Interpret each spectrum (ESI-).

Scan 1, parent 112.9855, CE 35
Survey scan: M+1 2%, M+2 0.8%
68.9955   100.0 [CF3- (CO2 lost)]; 69.0344   10.7; 84.9904   10.7 [CF3O- (CO lost)]; 105.9841   4.3; 57.9434   3.8;
55.9044   3.4
Assignment: Likely Trifluoroacetic acid, O=C(O)C(F)(F)F (C2HF3O2, [M-H]-). Likely class: Carboxylic acids and derivatives. Estimated probability 0.81. Observed at 188 s.
Candidates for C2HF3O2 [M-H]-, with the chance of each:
  Trifluoroacetic acid, O=C(O)C(F)(F)F 81%
  other 19%

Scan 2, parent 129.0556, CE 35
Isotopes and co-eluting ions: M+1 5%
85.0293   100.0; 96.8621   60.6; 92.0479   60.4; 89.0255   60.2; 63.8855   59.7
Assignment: Best ion formula, uncertain: C6H9O3-. Observed at 188 s.

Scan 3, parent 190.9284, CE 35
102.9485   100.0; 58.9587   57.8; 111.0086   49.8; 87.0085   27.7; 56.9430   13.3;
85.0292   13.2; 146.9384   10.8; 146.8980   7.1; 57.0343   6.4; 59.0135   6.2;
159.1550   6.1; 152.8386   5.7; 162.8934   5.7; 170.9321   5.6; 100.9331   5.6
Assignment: Likely inorganic or metal-containing ion. Estimated probability 0.80. The spectrum may be mixed. Observed at 189 s.

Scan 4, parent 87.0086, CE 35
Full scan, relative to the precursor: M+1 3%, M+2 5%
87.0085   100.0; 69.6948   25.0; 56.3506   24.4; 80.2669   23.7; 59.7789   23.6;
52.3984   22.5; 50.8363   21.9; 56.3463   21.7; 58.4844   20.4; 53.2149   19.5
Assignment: Ion formula C3H3O3-; adduct and structure open. May be an in-source fragment. Some main peaks are unassigned, so the spectrum may be mixed. Observed at 190 s.

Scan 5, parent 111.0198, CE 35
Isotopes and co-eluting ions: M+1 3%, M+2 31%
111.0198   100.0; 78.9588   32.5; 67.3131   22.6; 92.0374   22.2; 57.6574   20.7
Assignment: Best ion formula, uncertain: C4H3N2O2-. This scan alone may not settle the call. Observed at 191 s.

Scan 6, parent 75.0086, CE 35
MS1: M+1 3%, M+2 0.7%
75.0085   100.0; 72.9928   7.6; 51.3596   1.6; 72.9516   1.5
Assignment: Ion formula C2H3O3-; adduct and structure open. This scan alone may not settle the call. Observed at 191 s.

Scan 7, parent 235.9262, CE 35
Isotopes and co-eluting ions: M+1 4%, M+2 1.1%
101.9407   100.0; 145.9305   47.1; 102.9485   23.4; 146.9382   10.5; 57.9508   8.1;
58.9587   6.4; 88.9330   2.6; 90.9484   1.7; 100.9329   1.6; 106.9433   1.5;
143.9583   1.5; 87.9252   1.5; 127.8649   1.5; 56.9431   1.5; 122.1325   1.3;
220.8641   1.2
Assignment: Likely inorganic or metal-containing ion. Estimated probability 0.80. Observed at 192 s.

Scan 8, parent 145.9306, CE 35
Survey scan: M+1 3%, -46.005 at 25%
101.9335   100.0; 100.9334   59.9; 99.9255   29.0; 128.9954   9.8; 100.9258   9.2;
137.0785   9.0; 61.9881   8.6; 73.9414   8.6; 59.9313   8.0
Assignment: Likely inorganic or metal-containing ion. Estimated probability 0.80. Observed at 192 s.

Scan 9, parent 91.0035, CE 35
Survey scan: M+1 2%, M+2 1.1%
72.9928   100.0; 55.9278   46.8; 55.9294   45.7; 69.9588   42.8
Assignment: Likely inorganic or metal-containing ion. Estimated probability 0.65. Observed at 195 s.

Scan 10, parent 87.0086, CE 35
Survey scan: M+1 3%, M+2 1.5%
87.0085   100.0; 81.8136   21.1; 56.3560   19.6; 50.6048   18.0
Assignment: Ion formula C3H3O3-; adduct and structure open. May be an in-source fragment. Observed at 195 s.

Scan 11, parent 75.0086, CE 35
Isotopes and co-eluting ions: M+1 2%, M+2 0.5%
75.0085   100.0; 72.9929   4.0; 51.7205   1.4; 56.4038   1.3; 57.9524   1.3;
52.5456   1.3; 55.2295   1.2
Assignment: Ion formula C2H3O3-; adduct and structure open. This scan alone may not settle the call. Observed at 197 s.

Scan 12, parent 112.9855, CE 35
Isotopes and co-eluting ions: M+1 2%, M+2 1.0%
68.9955   100.0 [CF3- (CO2 lost)]; 69.0344   6.8; 84.9905   6.6 [CF3O- (CO lost)]; 92.7059   3.3; 53.2401   3.3;
85.1392   3.2; 79.4902   3.0; 53.7293   3.0; 78.3940   2.8; 91.4070   2.8
Assignment: Likely Trifluoroacetic acid, O=C(O)C(F)(F)F (C2HF3O2, [M-H]-). Likely class: Carboxylic acids and derivatives. Estimated probability 0.81. Observed at 199 s.
Candidates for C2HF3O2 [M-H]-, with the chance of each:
  Trifluoroacetic acid, O=C(O)C(F)(F)F 81%
  other 19%

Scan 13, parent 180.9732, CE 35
112.9853   100.0 [C2F3O2- (CHNaO2 lost)]; 136.9834   37.4 [C2HF3NaO2- (CO2 lost)]; 92.9936   35.3; 149.9866   19.9; 149.9938   13.9;
149.9784   11.4; 149.9709   10.5; 92.9200   10.0; 156.8752   8.7; 150.0018   8.7;
150.0093   8.3; 166.0515   7.7; 61.9717   7.7; 63.9704   6.9
Assignment: Likely Trifluoroacetic acid, O=C(O)C(F)(F)F (C2HF3O2, [M-H+HCOONa]-). This ion alone may not settle the call. Estimated probability 0.72. The spectrum may be mixed. Observed at 200 s.

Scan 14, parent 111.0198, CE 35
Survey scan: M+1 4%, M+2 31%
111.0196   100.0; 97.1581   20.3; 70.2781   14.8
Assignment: Best ion formula, uncertain: C4H3N2O2-. This scan alone may not settle the call. Observed at 201 s.

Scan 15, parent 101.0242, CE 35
57.0343   100.0 [C3H5O- (CO2 lost)]; 71.9365   70.1
Assignment: C4H5O3-; most likely C4H6O3 as [M-H]-. No structure assigned. This scan alone may not settle the call. Estimated probability 0.79. The spectrum may be mixed. Observed at 201 s.
Candidates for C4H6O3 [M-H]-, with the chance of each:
  Acetoacetic acid, CC(=O)CC(=O)O 14%
  Succinic acid semialdehyde, O=CCCC(=O)O 9%
  2-hydroxy-2-butenoic acid, CC=C(O)C(=O)O 8%
  Methylmalonic acid semialdehyde, CC(C=O)C(=O)O 7%
  other 62%

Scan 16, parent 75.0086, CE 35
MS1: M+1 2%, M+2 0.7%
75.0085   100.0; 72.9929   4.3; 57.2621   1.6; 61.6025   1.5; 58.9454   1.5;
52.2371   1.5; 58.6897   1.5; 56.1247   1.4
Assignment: Ion formula C2H3O3-; adduct and structure open. This scan alone may not settle the call. Observed at 202 s.

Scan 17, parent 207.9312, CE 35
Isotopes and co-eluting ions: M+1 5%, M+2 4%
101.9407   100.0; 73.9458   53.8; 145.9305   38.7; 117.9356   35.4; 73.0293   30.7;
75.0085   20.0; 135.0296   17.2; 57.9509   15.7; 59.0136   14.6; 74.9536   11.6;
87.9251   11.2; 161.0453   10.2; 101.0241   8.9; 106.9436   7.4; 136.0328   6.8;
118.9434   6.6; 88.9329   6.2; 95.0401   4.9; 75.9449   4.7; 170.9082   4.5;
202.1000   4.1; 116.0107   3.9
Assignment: Likely inorganic or metal-containing ion. Estimated probability 0.80. Observed at 203 s.

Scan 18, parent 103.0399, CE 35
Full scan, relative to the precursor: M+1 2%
59.0135   100.0 [C2H3O2- (C2H4O lost)]; 103.0398   46.1 [C4H7O3- (precursor)]; 57.0344   40.1 [C3H5O- (CH2O2 lost)]; 53.6388   12.3; 81.2705   12.3;
97.6442   12.2
Assignment: Ion formula C4H7O3-; adduct and structure open. Estimated probability 1.00. Observed at 203 s.

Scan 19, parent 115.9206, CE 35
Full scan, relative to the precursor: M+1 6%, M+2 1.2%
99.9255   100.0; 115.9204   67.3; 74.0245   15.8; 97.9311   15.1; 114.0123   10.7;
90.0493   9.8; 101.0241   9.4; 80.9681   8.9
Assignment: Likely inorganic or metal-containing ion. This scan alone may not settle the call. Estimated probability 0.78. Observed at 203 s.

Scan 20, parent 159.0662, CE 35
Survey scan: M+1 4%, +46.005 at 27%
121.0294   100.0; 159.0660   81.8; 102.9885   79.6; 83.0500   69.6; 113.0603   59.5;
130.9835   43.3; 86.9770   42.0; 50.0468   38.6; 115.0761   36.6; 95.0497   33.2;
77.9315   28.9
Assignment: Best ion formula, uncertain: C7H11O4-. Observed at 205 s.

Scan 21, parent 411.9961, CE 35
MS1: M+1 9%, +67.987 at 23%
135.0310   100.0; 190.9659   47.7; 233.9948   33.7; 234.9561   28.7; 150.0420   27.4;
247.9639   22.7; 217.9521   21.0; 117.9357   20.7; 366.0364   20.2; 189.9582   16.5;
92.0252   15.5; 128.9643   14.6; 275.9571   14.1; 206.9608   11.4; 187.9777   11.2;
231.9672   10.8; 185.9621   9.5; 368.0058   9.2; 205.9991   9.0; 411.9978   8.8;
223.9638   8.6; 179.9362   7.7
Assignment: Unassigned. Observed at 205 s.

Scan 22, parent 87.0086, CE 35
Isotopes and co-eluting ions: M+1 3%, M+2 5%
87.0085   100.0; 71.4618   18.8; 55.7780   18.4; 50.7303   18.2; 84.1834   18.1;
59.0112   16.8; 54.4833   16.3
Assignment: Ion formula C3H3O3-; adduct and structure open. This ion alone may not settle the call. Observed at 206 s.

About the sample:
Source: Homo sapiens
Instrument: Thermo Fusion Tribrid Orbitrap
Run details: treatment: before FMT-AID; material: colon biopsy; clinical group: ulcerative colitis; chromatography: Reversed phase; ACQUITY UPLC CSH C18 (100 x 1 mm, 1.7 um); factor: Pre-FMT; sample source: Biopsy
Dataset: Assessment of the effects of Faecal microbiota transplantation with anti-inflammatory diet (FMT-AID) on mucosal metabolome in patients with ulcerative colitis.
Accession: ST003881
